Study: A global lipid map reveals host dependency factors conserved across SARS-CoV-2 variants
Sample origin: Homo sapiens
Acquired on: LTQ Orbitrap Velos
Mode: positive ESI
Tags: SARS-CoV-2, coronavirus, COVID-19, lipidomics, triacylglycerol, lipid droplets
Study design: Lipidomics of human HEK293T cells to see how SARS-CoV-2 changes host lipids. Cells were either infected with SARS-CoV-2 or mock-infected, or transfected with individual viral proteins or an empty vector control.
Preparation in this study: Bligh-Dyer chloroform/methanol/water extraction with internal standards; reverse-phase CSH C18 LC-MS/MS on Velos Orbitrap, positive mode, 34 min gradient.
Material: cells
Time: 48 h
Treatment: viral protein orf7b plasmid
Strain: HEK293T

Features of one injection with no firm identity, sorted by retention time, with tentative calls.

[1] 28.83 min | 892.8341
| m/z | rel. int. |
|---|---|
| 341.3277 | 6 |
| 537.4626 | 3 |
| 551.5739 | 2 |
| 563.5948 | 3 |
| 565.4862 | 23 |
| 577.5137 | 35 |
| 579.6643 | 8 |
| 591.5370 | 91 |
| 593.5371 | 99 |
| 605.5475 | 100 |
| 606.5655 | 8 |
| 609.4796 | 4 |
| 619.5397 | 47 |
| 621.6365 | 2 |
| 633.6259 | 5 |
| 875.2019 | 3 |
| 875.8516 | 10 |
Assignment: Ion formula C56H110NO6+; adduct and structure open.

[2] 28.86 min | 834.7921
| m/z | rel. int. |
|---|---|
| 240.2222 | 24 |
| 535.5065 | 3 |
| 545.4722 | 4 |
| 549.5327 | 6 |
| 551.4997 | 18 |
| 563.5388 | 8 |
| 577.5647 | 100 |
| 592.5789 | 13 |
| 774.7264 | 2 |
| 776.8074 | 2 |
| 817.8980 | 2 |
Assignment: Best ion formula, uncertain: C53H104NO5+.

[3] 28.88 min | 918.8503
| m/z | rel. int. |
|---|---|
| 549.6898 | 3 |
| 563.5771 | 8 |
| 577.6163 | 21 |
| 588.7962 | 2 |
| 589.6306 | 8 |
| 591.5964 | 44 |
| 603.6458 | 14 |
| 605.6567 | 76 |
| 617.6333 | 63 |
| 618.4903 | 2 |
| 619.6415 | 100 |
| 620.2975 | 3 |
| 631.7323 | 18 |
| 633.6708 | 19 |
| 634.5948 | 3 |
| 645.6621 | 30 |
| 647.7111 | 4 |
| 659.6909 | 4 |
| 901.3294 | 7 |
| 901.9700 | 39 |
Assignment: Best ion formula, uncertain: C58H112NO6+.

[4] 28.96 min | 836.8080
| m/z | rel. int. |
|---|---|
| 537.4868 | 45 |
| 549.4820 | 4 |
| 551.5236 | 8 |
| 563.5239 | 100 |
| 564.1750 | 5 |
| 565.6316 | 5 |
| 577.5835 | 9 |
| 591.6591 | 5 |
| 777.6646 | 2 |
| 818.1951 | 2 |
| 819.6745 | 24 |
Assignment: Best ion formula, uncertain: C53H106NO5+.

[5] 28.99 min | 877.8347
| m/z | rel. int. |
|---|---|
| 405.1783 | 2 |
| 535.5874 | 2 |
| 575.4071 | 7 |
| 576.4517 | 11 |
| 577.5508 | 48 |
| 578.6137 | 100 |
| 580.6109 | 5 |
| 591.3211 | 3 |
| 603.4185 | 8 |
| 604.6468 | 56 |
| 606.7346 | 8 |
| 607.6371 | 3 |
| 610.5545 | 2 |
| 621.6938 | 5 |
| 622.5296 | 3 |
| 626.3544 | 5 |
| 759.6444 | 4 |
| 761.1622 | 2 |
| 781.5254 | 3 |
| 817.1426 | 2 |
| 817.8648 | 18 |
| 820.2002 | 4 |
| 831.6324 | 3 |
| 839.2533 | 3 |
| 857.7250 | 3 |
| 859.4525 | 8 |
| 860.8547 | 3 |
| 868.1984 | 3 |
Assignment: Best ion formula, uncertain: C55H109N2O5+. A better scan would help confirm this.

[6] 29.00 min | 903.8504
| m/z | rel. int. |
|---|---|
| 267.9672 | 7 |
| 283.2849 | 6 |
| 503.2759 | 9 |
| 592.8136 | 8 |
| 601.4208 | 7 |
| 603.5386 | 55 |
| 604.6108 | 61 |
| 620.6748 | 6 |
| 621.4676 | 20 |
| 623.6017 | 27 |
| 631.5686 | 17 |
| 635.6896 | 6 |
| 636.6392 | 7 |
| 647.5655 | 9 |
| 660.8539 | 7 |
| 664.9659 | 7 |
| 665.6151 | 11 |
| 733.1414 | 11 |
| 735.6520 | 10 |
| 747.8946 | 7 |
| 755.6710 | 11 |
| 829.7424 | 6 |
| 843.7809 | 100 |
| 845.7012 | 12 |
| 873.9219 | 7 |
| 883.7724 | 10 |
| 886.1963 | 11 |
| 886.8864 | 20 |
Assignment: Best ion formula, uncertain: C57H111N2O5+.

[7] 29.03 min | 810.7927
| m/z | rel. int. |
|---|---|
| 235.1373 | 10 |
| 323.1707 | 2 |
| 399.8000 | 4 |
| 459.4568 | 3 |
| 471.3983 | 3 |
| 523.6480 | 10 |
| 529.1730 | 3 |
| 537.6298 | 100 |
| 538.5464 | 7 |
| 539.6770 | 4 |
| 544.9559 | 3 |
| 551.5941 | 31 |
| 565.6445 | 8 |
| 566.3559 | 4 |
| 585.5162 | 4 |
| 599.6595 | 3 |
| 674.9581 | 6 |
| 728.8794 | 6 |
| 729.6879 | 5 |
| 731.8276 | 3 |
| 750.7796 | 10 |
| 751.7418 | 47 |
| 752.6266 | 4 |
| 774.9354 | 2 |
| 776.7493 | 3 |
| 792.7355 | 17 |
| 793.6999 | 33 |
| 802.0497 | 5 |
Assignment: Best ion formula, uncertain: C51H104NO5+. A better scan would help confirm this.

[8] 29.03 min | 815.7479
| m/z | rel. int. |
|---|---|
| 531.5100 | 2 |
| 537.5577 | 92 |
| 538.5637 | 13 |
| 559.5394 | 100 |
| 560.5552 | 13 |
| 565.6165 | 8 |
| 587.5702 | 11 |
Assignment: Best ion formula, uncertain: C51H100NaO5+. Another ion of the same compound would help confirm this.

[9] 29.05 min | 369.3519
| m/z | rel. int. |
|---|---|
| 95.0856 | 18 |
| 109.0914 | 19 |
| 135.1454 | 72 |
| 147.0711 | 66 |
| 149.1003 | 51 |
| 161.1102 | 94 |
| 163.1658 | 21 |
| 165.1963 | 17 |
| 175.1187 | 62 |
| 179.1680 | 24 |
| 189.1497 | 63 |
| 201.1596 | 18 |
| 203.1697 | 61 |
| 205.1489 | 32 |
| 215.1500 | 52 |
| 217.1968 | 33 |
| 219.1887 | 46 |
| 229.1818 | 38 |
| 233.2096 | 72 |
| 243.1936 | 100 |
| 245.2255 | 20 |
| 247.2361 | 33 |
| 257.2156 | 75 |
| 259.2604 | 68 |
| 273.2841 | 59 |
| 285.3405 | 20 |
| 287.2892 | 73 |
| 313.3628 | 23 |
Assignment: Ion formula C27H45+; adduct and structure open. A better scan would help confirm this. Some main peaks are unassigned, so the spectrum may be mixed.

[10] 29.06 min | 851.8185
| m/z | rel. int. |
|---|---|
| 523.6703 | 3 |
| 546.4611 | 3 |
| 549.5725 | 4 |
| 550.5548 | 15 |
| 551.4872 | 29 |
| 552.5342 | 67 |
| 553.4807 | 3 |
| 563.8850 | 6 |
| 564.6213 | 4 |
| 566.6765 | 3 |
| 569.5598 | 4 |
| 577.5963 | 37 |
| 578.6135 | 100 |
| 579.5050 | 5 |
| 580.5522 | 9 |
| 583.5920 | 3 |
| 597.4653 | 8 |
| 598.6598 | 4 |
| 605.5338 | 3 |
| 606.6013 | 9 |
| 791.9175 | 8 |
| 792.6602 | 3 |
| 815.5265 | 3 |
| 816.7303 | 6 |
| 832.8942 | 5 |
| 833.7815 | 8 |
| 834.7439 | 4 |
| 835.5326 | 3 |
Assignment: Best ion formula, uncertain: C53H107N2O5+.

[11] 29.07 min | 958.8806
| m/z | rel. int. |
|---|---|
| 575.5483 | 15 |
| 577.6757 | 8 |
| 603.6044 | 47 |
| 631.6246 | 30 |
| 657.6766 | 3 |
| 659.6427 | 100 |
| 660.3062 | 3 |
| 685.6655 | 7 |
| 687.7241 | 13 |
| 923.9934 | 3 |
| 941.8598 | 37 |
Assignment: Best ion formula, uncertain: C61H116NO6+. A better scan would help confirm this.

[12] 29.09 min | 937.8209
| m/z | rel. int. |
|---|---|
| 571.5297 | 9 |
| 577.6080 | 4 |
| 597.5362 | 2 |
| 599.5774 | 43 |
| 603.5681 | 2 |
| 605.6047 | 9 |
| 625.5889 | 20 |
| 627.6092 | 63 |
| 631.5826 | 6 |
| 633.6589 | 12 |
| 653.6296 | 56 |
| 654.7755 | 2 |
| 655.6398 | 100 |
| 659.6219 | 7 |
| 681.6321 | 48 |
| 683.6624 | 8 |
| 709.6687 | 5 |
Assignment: Ion C59H110NaO6+, likely [M+Na]+ of C59H110O6; structure open. Class: Glycerolipids. A better scan would help confirm this.

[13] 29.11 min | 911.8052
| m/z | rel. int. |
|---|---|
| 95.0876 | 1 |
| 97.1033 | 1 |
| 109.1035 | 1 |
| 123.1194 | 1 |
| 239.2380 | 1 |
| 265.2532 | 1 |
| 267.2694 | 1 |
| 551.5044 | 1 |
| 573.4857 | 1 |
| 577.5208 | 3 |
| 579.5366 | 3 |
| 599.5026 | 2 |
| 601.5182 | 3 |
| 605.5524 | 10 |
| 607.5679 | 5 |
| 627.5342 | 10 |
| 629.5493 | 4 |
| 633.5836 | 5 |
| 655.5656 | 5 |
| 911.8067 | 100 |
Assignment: Ion C57H108NaO6+, likely [M+Na]+ of C57H108O6; structure open. Class: Glycerolipids.

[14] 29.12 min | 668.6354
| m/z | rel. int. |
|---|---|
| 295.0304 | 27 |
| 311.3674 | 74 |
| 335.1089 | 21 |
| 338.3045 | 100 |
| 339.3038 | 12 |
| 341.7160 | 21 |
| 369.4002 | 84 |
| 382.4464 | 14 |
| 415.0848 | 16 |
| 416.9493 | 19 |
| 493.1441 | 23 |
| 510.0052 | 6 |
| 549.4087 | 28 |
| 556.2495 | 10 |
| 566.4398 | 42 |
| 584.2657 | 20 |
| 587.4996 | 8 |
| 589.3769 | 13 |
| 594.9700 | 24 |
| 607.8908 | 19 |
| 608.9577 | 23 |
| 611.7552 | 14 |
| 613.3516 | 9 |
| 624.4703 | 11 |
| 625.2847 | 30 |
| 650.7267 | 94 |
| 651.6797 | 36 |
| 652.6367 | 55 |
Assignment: Best ion formula, uncertain: C45H82NO2+.

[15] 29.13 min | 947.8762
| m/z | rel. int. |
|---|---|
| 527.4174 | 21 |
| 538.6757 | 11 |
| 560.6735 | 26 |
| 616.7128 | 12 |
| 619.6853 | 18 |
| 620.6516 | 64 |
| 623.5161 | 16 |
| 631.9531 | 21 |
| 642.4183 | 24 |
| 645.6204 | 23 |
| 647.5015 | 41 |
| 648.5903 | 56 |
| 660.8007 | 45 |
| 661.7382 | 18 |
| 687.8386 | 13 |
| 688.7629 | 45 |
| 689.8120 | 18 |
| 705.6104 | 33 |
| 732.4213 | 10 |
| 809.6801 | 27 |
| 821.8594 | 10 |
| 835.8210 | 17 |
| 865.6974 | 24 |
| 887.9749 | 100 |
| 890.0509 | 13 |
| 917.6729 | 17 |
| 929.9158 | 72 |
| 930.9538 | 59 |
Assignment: Best ion formula, uncertain: C59H115N2O6+. Another ion of the same compound would help confirm this.

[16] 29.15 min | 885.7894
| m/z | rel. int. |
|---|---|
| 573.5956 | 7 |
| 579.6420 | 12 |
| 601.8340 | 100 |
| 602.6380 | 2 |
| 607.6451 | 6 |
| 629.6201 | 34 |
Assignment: Ion formula C55H106NaO6+; adduct and structure open. A better scan would help confirm this. Some main peaks are unassigned, so the spectrum may be mixed.

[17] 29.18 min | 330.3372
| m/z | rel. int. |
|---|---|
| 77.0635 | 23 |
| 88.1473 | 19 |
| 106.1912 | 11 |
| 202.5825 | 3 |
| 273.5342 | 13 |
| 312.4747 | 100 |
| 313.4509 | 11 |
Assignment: Ion formula C20H44NO2+; adduct and structure open. A better scan would help confirm this. Some main peaks are unassigned, so the spectrum may be mixed.

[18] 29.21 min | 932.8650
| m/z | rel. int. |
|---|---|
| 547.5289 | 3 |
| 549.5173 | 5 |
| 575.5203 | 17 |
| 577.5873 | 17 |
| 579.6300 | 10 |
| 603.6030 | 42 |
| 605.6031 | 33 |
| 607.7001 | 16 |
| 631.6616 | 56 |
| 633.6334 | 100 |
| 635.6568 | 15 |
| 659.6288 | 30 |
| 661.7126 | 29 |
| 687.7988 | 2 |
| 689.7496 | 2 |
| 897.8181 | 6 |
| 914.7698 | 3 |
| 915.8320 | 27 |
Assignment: Best ion formula, uncertain: C59H114NO6+.

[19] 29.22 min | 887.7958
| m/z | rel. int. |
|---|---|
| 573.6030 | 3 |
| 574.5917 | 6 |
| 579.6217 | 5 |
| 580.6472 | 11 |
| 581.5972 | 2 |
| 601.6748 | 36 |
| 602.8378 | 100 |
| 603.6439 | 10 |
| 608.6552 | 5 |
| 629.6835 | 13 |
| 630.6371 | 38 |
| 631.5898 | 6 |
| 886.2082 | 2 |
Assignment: Best ion formula, uncertain: C55H106NaO6+. The selected precursor is its M+2 isotope peak.
